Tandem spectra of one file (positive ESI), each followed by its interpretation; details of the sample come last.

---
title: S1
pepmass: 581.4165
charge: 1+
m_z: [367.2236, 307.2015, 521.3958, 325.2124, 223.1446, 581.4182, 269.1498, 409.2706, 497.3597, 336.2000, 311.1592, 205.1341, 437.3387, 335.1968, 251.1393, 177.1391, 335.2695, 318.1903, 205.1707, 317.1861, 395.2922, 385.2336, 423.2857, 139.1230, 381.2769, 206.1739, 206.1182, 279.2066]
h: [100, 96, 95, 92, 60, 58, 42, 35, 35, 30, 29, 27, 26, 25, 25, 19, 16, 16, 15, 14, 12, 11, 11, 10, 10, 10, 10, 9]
ion: ["C19H31N2O5+", "C17H27N2O3+", "C30H53N2O5+ loss of C2H4O2", "C17H29N2O4+", "C12H19N2O2+", "precursor", "C13H21N2O4+", "C22H37N2O5+", "C27H49N2O6+ loss of C5H8O", null, null, "C12H17N2O+", "C25H45N2O4+", "C18H27N2O4+", "C13H19N2O3+", "C11H17N2+", "C20H35N2O2+", "C15H28NO6+", "C13H21N2+", "C18H25N2O3+", "C22H39N2O4+", "C19H33N2O6+", "C23H39N2O5+", "C8H15N2+", null, null, "C12H16NO2+", "C16H27N2O2+"]
Result: Ion formula probably C32H57N2O7+. This ion alone may not settle the call. (p = 0.78). Eluted at 672 s.

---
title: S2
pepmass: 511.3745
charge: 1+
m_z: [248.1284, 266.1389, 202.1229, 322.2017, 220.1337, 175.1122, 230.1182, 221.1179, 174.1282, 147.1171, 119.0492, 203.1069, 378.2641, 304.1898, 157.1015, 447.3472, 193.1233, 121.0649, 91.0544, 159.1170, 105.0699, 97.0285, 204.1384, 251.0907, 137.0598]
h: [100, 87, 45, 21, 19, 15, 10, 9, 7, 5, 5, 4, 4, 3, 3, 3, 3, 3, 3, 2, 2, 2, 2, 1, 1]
ion: ["C14H18NO3+", "C14H20NO4+", "C13H16NO+", "C18H28NO4+", "C13H18NO2+", "C12H15O+", "C14H16NO2+", "C13H17O3+", "C12H16N+", "C11H15+", "C8H7O+", "C13H15O2+", null, null, null, null, null, null, null, null, null, null, null, null, null]
Result: Ion formula probably C28H51N2O6+. This ion alone may not settle the call. (p = 0.56). Eluted at 674 s.

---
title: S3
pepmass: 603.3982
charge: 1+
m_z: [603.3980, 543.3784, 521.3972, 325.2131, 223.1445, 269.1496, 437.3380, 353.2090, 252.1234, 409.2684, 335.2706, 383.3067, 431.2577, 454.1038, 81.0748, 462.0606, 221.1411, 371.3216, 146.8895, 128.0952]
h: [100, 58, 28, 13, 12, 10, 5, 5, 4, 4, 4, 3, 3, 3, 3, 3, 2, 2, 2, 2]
ion: ["precursor", "C30H52N2NaO5+ loss of C2H4O2", "C30H53N2O5+ loss of C2H3NaO2", null, "C12H19N2O2+", "C13H21N2O4+", null, "C21H30NaO3+", "C13H18NO4+", "C20H38N2NaO5+", null, "C25H39N2O+", null, null, null, null, null, null, null, null]
Result: Ion formula probably C32H56N2NaO7+. (p = 0.66). Eluted at 673 s.

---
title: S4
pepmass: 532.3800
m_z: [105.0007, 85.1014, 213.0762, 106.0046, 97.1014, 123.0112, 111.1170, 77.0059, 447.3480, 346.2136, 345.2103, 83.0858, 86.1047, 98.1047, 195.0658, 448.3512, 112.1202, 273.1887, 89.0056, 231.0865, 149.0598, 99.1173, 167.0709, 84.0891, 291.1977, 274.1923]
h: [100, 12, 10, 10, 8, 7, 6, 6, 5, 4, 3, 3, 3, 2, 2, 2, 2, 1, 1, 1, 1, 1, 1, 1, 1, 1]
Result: By mass alone: 111.1170 C8H15+, 97.1014 C7H13+, 85.1014 C6H13+. Eluted at 672 s.

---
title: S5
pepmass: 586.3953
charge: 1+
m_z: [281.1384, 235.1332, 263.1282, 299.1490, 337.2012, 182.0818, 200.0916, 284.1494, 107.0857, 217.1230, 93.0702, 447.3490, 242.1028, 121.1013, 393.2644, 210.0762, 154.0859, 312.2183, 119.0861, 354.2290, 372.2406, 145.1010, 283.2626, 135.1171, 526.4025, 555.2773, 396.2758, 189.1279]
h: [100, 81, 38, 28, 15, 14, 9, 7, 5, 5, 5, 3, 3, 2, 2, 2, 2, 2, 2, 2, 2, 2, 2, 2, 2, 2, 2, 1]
ion: ["C15H21O5+", "C14H19O3+", "C15H19O4+", "C15H23O6+", "C19H29O5+", "C9H12NO3+", "C9H14NO4+", "C14H22NO5+", "C8H11+", "C14H17O2+", "C7H9+", null, null, null, null, null, null, null, null, null, null, null, null, null, null, null, null, null]
Result: Ion formula probably C31H56NO9+. (p = 0.51). Eluted at 676 s.

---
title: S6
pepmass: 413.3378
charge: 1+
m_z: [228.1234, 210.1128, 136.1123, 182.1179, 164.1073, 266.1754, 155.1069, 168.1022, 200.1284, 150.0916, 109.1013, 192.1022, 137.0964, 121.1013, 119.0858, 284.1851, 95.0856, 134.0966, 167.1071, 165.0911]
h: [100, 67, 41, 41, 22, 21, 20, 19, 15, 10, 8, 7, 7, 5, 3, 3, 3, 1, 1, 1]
ion: ["C11H18NO4+", "C11H16NO3+", "C9H14N+", "C10H16NO2+", "C10H14NO+", null, "C9H15O2+", "C9H14NO2+", "C10H18NO3+", "C9H12NO+", "C8H13+", "C11H14NO2+", "C9H13O+", "C9H13+", null, null, null, null, null, null]
Result: Ion formula probably C23H45N2O4+. (p = 0.78). Eluted at 671 s.

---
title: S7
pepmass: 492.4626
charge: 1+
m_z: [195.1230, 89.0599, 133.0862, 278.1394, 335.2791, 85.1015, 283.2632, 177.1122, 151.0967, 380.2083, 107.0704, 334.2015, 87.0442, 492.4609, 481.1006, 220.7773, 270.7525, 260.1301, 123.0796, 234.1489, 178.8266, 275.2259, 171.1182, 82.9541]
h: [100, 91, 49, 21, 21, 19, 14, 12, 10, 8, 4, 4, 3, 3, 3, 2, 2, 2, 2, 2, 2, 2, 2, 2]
ion: ["C8H19O5+", null, null, null, "C18H39O5+", "C6H13+", null, null, "C6H15O4+", null, "C4H11O3+", null, null, "precursor", null, null, null, null, null, null, null, null, null, null]
Result: Ion formula probably C28H62NO5+. Class: Organooxygen compounds. (p = 0.68). Eluted at 676 s.
Possible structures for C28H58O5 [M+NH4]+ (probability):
1-[2-[2-[2-(2-decoxyethoxy)ethoxy]ethoxy]ethoxy]decane, CCCCCCCCCCOCCOCCOCCOCCOCCCCCCCCCC, p=27%
other, p=73%

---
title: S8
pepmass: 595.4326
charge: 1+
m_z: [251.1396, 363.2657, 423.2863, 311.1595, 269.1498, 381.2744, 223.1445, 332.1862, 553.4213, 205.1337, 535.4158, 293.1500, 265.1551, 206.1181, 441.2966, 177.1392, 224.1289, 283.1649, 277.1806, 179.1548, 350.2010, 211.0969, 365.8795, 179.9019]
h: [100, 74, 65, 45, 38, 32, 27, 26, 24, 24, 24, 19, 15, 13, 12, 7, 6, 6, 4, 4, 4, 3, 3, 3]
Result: Neutral losses: C2H2O to 553.4213. Formula candidates: C33H59N2O7+ 0.36. Eluted at 678 s.

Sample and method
Sample origin: Pseudo-nitzschia delicatissima
Instrument: Q-Exactive
Run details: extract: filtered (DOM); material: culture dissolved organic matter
Title: Pseudonitzschia Metabolomes
Accession: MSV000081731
